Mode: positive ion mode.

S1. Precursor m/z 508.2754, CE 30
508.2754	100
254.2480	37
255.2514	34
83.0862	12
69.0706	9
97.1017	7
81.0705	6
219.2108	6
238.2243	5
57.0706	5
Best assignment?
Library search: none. No confident formula. By mass alone: 97.1017 C7H13+, 83.0862 C6H11+, 81.0705 C6H9+, 69.0706 C5H9+.

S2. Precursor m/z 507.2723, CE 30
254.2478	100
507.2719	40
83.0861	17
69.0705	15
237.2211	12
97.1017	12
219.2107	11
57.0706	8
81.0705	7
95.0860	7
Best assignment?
Ion formula C29H40NaO6+; adduct and structure open. Another ion of the same compound would help confirm this.

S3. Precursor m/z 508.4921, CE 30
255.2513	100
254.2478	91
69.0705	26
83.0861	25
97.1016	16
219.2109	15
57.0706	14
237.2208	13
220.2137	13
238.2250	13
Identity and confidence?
Best ion formula, uncertain: C32H63N2O2+. The selected precursor is its M+1 isotope peak.

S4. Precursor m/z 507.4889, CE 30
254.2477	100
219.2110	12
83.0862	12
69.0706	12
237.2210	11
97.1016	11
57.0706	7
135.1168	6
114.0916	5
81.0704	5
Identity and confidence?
Ion formula C32H63N2O2+; adduct and structure open.

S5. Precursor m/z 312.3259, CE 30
312.3258	100	precursor
58.0659	44	C3H8N+
81.0705	10	C6H9+
69.0706	9	C5H9+
294.2428	9
109.1015	9	C8H13+
173.1173	8
294.3153	8
67.0549	8	C5H7+
83.0861	7	C6H11+
What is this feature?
Likely formula C20H41NO ([M+H]+, ion C20H42NO+).

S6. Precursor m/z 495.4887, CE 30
242.2478	100	C15H32NO+
254.2480	44	C16H32NO+
69.0706	9	C5H9+
219.2110	7	C16H27+
83.0862	7	C6H11+
97.1018	7	C7H13+
57.0707	6	C4H9+
237.2215	5	C16H29O+
88.0764	5	C4H10NO+
71.0862	5	C5H11+
Best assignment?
Best ion formula, uncertain: C31H63N2O2+.
Chance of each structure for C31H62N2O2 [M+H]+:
0.24 N-[(pentadecanoylamino)methyl]pentadecanamide, CCCCCCCCCCCCCCC(=O)NCNC(=O)CCCCCCCCCCCCCC
0.76 not listed

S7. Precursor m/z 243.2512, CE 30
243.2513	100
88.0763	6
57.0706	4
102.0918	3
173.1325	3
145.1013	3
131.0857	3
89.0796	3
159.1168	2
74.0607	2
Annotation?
Ion formula C15H32NO+; adduct and structure open. The selected precursor is its M+1 isotope peak.

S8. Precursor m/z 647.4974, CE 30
220.1307	100	C11H19NNaO2+
250.1411	44
647.4978	40	precursor
350.2299	36
194.1151	32	C9H17NNaO2+
320.2559	25
318.2398	23
206.1152	20	C10H17NNaO2+
280.1516	16
233.1386	15	C11H21O5+
Which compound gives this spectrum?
Likely formula C36H68N2O6 ([M+Na]+, ion C36H68N2NaO6+).

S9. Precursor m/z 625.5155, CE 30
109.1015	100	C8H13+
81.0705	99	C6H9+
67.0549	94	C5H7+
172.1332	91	C9H18NO2+
95.0861	90	C7H11+
173.1172	79	C9H17O3+
294.2431	60	C18H32NO2+
93.0704	56	C7H9+
83.0861	54	C6H11+
107.0859	53	C8H11+
Which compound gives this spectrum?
Best ion formula, uncertain: C36H69N2O6+. Another ion of the same compound would help confirm this.

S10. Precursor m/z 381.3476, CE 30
154.1226	100	C9H16NO+
171.1491	70	C9H19N2O+
381.3473	19	precursor
109.1015	10	C8H13+
56.0501	8	C3H6N+
137.0961	3
69.0705	3
119.0857	3
95.0860	2
67.0549	2
Best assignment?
Best ion formula, uncertain: C23H45N2O2+.

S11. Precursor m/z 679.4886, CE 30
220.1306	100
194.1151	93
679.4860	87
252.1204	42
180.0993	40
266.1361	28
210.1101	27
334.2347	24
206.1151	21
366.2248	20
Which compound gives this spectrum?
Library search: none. No confident formula.

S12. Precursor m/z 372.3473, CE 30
88.0762	100	C4H10NO+
372.3464	95	precursor
311.2941	38
106.0866	31	C4H12NO2+
354.3726	21
70.0658	19	C4H8N+
59.0611	10
102.0917	10	C5H12NO+
116.1072	7	C6H14NO+
57.0706	5	C4H9+
Best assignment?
Likely formula C22H45NO3 ([M+H]+, ion C22H46NO3+).
Chance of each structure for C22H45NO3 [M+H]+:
0.30 N,N-bis(2-hydroxyethyl)octadecanamide, CCCCCCCCCCCCCCCCCC(=O)N(CCO)CCO
0.07 2-(2-hydroxyethylamino)ethyl octadecanoate, CCCCCCCCCCCCCCCCCC(=O)OCCNCCO
0.63 not listed

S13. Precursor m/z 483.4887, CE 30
242.2477	100	C15H32NO+
59.0611	6	C2H7N2+
88.0762	5	C4H10NO+
102.0918	3
Annotation?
Best ion formula, uncertain: C30H63N2O2+.

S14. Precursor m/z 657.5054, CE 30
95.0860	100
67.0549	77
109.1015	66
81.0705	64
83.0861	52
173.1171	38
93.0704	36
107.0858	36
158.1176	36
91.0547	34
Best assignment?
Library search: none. Formula candidates: C36H69N2O8+ (score 0.54, explains 82%). Assuming C36H69N2O8+: main product ions: 173.1171 C9H17O3+, 158.1176 C8H16NO2+, 109.1015 C8H13+, 107.0858 C8H11+, 95.0860 C7H11+, 93.0704 C7H9+, 91.0547 C7H7+, 83.0861 C6H11+, 81.0705 C6H9+, 67.0549 C5H7+.

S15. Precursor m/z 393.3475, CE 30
157.1335	100	C8H17N2O+
140.1069	90	C8H14NO+
393.3472	20	precursor
95.0860	17	C7H11+
97.1015	9	C7H13+
56.0502	4	C3H6N+
123.0807	4	C8H11O+
154.1227	4
122.0964	3
55.0549	3
Identity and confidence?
Best ion formula, uncertain: C24H45N2O2+.

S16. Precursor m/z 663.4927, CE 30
220.1306	100	C11H19NNaO2+
194.1150	72	C9H17NNaO2+
250.1411	46
206.1150	28	C10H17NNaO2+
366.2250	28
318.2398	25
266.1359	24
320.2555	23
81.0191	20	CH5O4+
296.1464	10
What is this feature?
Best ion formula, uncertain: C36H68N2NaO7+.

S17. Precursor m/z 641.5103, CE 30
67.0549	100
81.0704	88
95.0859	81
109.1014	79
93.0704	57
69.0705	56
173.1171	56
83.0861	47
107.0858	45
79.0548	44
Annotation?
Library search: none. Formula candidates: C36H69N2O7+ (score 0.70, explains 82%). Assuming C36H69N2O7+: assigned ions: 173.1171 C9H17O3+, 109.1014 C8H13+, 107.0858 C8H11+, 95.0859 C7H11+, 93.0704 C7H9+, 83.0861 C6H11+, 81.0704 C6H9+, 79.0548 C6H7+, 69.0705 C5H9+, 67.0549 C5H7+.

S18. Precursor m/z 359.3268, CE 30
280.2632	100
81.0705	26	C6H9+
95.0860	25	C7H11+
128.1435	20	C8H18N+
69.0704	18	C5H9+
296.2580	17
263.2368	16
109.1015	15	C8H13+
67.0548	15	C5H7+
57.0706	14	C4H9+
What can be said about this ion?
Best ion formula, uncertain: C20H43N2O3+. This spectrum alone may not be enough to confirm it.

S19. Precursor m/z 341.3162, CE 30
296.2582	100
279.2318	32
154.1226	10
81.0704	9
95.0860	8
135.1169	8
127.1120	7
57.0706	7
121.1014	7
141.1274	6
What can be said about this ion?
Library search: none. No confident formula. Mass differences fit C2H7N to 296.2582. By mass alone: 141.1274 C9H17O+, 135.1169 C10H15+, 127.1120 C8H15O+, 121.1014 C9H13+, 95.0860 C7H11+, 81.0704 C6H9+, 57.0706 C4H9+.

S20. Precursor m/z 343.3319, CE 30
280.2632	100
263.2369	54
298.2742	43	C18H36NO2+ (C2H7N lost)
57.0706	31	C4H9+
95.0860	27	C7H11+
81.0704	24	C6H9+
109.1014	23	C8H13+
71.0862	23	C5H11+
174.1851	23	C10H24NO+
245.2260	23
Identity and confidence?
Ion formula C20H43N2O2+; adduct and structure open. Another ion of the same compound would help confirm this.

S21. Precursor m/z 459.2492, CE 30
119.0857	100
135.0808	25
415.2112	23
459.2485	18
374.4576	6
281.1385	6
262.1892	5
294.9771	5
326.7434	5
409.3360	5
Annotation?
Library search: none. Formula candidates: C25H35N2O6+ (score 0.32, explains 46%). By mass alone: 135.0808 C9H11O+, 119.0857 C9H11+.

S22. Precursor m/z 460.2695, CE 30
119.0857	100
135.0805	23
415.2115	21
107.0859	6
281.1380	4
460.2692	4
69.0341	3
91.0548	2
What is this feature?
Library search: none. No confident formula. By mass alone: 135.0805 C9H11O+, 119.0857 C9H11+, 107.0859 C8H11+.

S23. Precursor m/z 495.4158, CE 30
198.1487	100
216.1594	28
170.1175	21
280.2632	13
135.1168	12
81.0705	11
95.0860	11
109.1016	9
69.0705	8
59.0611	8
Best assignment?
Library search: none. No confident formula. By mass alone: 109.1016 C8H13+, 95.0860 C7H11+, 81.0705 C6H9+, 69.0705 C5H9+, 59.0611 C2H7N2+.

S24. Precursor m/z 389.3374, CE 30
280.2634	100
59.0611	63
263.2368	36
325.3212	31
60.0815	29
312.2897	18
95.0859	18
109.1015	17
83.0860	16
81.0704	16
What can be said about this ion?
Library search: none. No confident formula. Mass differences fit CH2O2 + H2O to 325.3212. By mass alone: 109.1015 C8H13+, 95.0859 C7H11+, 83.0860 C6H11+, 81.0704 C6H9+, 60.0815 C3H10N+, 59.0611 C2H7N2+.

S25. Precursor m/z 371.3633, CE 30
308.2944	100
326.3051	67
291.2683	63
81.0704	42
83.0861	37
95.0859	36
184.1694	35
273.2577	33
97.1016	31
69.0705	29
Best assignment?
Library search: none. No confident formula. By mass alone: 97.1016 C7H13+, 95.0859 C7H11+, 83.0861 C6H11+, 81.0704 C6H9+, 69.0705 C5H9+.

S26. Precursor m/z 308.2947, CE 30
308.2945	100	precursor
291.2679	75
95.0860	63	C7H11+
81.0704	60	C6H9+
69.0705	46	C5H9+
273.2573	41
83.0861	41	C6H11+
109.1015	38	C8H13+
67.0549	34	C5H7+
97.1016	31	C7H13+
What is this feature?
Ion formula C20H38NO+; adduct and structure open.

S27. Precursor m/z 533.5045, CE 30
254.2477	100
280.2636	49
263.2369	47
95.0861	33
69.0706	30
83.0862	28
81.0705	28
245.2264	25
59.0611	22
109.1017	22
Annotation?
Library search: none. No confident formula. By mass alone: 109.1017 C8H13+, 95.0861 C7H11+, 83.0862 C6H11+, 81.0705 C6H9+, 69.0706 C5H9+.

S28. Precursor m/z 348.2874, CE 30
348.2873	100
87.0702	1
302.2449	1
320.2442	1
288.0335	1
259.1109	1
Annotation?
Best ion formula, uncertain: C20H39NNaO2+.

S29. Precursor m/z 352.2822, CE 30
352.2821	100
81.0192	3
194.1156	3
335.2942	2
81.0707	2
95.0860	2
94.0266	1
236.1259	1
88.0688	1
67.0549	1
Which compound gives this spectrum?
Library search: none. No confident formula. By mass alone: 95.0860 C7H11+, 67.0549 C5H7+.

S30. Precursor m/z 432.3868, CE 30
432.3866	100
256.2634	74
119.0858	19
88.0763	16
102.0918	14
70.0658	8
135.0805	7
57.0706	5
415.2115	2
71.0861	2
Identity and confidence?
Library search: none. No confident formula. By mass alone: 135.0805 C9H11O+, 119.0858 C9H11+, 102.0918 C5H12NO+, 88.0763 C4H10NO+, 70.0658 C4H8N+, 57.0706 C4H9+.
